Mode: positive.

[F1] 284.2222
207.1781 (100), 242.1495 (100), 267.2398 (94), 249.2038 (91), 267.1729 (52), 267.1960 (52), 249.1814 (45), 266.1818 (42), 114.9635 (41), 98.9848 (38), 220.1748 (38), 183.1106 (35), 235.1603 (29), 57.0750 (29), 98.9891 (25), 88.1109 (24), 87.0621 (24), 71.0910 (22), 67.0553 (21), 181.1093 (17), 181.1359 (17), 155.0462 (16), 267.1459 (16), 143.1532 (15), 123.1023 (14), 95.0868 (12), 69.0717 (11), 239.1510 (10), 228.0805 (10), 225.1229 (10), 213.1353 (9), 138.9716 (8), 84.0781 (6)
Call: Precursor loses NH3 to 267.1960. No confident formula. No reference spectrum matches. RT 1.1 min.

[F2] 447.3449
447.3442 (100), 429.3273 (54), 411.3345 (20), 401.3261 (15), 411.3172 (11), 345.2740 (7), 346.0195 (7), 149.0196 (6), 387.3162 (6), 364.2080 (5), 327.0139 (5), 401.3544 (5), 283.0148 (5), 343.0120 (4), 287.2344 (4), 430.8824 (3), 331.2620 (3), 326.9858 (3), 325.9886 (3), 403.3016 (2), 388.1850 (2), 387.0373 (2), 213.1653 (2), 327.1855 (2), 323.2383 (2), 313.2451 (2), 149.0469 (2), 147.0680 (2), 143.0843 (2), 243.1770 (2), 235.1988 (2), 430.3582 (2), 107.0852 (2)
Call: Ion formula probably C28H47O4+. RT 1.2 min.

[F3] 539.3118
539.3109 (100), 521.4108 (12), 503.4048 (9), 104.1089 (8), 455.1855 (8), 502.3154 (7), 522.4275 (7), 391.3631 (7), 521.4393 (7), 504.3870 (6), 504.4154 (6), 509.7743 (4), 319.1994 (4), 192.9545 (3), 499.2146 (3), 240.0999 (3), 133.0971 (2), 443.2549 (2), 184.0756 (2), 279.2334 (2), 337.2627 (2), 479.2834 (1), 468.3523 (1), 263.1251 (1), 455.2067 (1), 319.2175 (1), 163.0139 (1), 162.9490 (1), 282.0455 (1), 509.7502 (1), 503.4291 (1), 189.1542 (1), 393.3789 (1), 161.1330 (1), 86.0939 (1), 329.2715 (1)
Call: Fragments with one fitting formula: 161.1330 C12H17+, 133.0971 C5H13N2O2+. No confident formula. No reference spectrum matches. RT 1.3 min.

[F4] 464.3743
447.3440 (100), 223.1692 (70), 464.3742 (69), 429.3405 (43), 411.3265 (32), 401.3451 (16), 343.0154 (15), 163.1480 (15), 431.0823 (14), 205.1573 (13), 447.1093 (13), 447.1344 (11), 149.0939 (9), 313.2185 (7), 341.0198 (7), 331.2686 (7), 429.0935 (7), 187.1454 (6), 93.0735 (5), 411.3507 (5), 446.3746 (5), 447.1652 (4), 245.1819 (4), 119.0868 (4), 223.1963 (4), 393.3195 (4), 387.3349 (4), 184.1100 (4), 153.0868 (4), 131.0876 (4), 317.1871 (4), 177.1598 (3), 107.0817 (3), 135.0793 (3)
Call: Ion formula probably C28H50NO4+. This scan alone may not settle the call. Confidence 0.72. RT 1.4 min.
Peak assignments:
163.1480 = C12H19+
223.1692 = C14H23O2+
411.3265 = C28H43O2+
447.3440 = C28H47O4+
464.3742 = precursor

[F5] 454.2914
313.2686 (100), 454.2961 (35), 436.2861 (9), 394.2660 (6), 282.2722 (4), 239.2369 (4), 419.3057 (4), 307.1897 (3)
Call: Ion formula probably C21H45NO7P+. This scan alone may not settle the call. RT 1.5 min.

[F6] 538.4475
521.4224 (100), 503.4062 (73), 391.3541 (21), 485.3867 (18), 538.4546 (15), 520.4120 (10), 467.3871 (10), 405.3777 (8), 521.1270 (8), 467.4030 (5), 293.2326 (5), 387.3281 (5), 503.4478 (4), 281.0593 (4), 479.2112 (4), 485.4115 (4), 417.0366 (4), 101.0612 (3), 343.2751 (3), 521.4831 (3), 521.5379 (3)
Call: Ion C32H60NO5+, likely [M+NH4]+ of C32H56O5; structure open. Confidence 0.88. RT 1.6 min.
Peak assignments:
293.2326 = C15H33O5+
467.3871 = C32H51O2+
503.4062 = C32H55O4+
521.4224 = C32H57O5+

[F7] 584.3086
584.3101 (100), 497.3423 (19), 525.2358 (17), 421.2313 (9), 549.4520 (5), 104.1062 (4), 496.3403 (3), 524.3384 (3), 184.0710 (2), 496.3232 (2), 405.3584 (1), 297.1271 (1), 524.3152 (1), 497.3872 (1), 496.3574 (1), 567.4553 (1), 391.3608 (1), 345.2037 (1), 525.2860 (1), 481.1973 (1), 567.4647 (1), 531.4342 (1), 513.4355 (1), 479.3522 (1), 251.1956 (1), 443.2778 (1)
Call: Precursor loses C3H9N to 525.2358. Fragments with one fitting formula: 104.1062 C5H14NO+. Often a marker: 104.1062 (choline); isomers are possible. No confident formula. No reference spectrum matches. RT 1.6 min.

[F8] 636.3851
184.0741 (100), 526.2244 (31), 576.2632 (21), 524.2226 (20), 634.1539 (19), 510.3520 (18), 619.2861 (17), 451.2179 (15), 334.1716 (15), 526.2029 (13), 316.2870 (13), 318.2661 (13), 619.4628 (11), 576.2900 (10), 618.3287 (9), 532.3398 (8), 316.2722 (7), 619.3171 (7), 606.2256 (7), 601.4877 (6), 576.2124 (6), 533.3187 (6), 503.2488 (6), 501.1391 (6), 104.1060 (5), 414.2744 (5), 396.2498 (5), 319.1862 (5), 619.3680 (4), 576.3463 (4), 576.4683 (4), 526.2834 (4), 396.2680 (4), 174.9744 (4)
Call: Ion formula probably C31H59NO10P+. Confidence 0.54. RT 1.9 min.
Peak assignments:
104.1060 = C5H14NO+
184.0741 = C5H15NO4P+
396.2498 = C18H39NO6P+
510.3520 = C29H50O7+•
532.3398 = C27H51NO7P+

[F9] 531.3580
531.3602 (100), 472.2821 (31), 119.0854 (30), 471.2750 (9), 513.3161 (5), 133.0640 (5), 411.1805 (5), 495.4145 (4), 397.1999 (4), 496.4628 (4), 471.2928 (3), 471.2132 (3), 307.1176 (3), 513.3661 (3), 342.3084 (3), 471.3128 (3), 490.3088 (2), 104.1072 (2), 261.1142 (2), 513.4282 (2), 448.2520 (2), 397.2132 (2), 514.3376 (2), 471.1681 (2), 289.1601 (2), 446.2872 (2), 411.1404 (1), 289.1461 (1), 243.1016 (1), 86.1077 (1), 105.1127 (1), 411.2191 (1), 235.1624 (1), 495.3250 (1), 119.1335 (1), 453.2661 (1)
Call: Fragments with one fitting formula: 119.0854 C9H11+, 104.1072 C5H14NO+. No confident formula. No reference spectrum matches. RT 2.1 min.

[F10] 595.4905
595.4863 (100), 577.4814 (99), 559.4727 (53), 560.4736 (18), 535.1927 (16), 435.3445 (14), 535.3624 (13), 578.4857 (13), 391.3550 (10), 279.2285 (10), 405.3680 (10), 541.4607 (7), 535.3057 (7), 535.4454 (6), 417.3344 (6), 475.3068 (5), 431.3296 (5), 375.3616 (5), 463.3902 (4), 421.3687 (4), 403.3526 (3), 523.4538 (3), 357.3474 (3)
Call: Precursor loses H2O to 577.4814, 2 H2O to 559.4727. No confident formula. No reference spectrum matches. RT 2.1 min.

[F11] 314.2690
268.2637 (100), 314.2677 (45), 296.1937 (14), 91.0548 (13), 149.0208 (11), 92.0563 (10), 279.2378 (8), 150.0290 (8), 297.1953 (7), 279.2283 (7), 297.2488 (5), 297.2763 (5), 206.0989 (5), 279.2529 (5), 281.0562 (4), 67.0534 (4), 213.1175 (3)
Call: Precursor loses CH2O2 to 268.2637. Formula candidates: C18H36NO3+ (score 0.63, explains 28%). If right, neutral C18H35NO3, [M+H]+. Under C18H36NO3+: fragment formulas: 268.2637 C17H34NO+, 91.0548 C7H7+. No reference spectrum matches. RT 2.2 min.

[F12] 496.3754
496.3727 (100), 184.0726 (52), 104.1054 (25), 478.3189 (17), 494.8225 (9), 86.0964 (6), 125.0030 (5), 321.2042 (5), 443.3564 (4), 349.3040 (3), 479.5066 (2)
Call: Ion formula probably C25H55NO6P+. The call may need more than this one scan. Confidence 0.58. RT 2.4 min.
Peak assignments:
86.0964 = C5H12N+
184.0726 = C5H15NO4P+
496.3727 = precursor

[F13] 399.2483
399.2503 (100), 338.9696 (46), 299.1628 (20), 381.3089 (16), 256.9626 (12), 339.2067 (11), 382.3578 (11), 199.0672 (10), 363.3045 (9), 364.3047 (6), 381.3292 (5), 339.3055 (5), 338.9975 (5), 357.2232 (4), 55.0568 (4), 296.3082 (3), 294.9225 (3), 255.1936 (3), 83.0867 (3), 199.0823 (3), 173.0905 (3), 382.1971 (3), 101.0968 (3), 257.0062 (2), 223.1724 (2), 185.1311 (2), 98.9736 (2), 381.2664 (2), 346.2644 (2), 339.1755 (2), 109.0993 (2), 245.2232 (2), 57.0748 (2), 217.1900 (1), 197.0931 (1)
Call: Ion formula probably C18H40O7P+. RT 2.6 min.

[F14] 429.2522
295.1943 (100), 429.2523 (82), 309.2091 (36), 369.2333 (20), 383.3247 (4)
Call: Precursor loses C2H4O2 to 369.2333. Formula candidates: C19H43O6P2+ (score 0.21, explains 88%). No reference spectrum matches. RT 2.7 min.

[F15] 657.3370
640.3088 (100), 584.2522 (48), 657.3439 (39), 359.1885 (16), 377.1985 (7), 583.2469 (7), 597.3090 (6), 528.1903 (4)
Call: Precursor loses NH3 to 640.3088. Formula candidates: C35H49N2O10+ (score 0.41, explains 70%). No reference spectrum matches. RT 2.7 min.

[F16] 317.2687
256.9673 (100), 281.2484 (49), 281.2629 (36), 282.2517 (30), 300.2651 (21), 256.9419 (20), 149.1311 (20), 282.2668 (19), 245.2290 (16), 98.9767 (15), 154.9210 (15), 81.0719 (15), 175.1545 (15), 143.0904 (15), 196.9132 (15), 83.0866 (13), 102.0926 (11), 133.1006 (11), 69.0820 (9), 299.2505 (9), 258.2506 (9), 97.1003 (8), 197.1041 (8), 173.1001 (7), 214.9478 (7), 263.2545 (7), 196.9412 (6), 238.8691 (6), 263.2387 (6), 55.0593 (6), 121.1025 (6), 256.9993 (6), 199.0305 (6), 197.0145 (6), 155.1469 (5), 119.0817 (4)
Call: Ion formula probably C18H37O4+. Much of the strong signal is not assigned to this ion. RT 2.9 min.

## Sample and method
Source: Homo sapiens
Material: plasma
Data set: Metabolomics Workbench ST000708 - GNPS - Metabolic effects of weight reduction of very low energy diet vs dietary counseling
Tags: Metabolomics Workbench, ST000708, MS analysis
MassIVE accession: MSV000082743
